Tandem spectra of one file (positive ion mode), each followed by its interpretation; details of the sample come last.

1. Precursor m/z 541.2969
Top, above 50% of base peak: 123.0413 / 181.0831 [C8H14NaO3+] / 235.1298 [C12H20NaO3+] / 237.1093 [C11H18NaO4+] / 293.1715 [C15H26NaO4+] / 353.1927 | High, 15-50%: 137.0570 [C6H10NaO2+] / 139.0725 [C6H12NaO2+] / 177.0883 [C9H14NaO2+] / 179.1039 [C9H16NaO2+] / 195.0986 [C9H16NaO3+] / 223.0938 [C10H16NaO4+] / 239.1249 [C11H20NaO4+] / 295.1526
Best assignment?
Ion C26H46NaO10+, likely [M+Na]+ of C26H46O10; structure open. tR 8.7 min.

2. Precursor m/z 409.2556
Top, above 50% of base peak: 409.2555 [C21H38NaO6+ (precursor)] | High, 15-50%: 109.1006 [C8H13+] / 123.0412 / 123.0799 / 137.0956 [C9H13O+] / 251.1247 [C12H20NaO4+] / 277.1765 [C15H26NaO3+] / 279.1563 [C14H24NaO4+] / 293.1716 [C15H26NaO4+] / 331.2231 [C19H32NaO3+ (loss of C2H6O3)] / 335.2176 [C18H32NaO4+ (loss of C3H6O2)] / 345.2769 / 349.2337 [C19H34NaO4+ (loss of C2H4O2)] / 373.2718
What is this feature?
Best ion formula, uncertain: C21H38NaO6+. tR 8.7 min.

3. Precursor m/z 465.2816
Top, above 50% of base peak: 465.2810 [C24H42NaO7+ (precursor)] | High, 15-50%: 123.0411 / 123.0800 / 193.0829 [C9H14NaO3+] / 221.1140 [C11H18NaO3+] / 235.1298 [C12H20NaO3+] / 237.1091 [C11H18NaO4+] / 277.1391 [C14H22NaO4+] / 293.1701 [C15H26NaO4+] / 319.2220 [C18H32NaO3+] / 335.1804 [C17H28NaO5+] / 391.2426 [C21H36NaO5+ (loss of C3H6O2)] / 405.2615 | Mid, 4-15%: 349.1961 [C18H30NaO5+]
What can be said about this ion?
Ion C24H42NaO7+, likely [M+Na]+ of C24H42O7; structure open. tR 8.7 min.

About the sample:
Mass spectrometer: LTQ Orbitrap Elite
Run type: standard
Material: sea spray aerosol on filter
Data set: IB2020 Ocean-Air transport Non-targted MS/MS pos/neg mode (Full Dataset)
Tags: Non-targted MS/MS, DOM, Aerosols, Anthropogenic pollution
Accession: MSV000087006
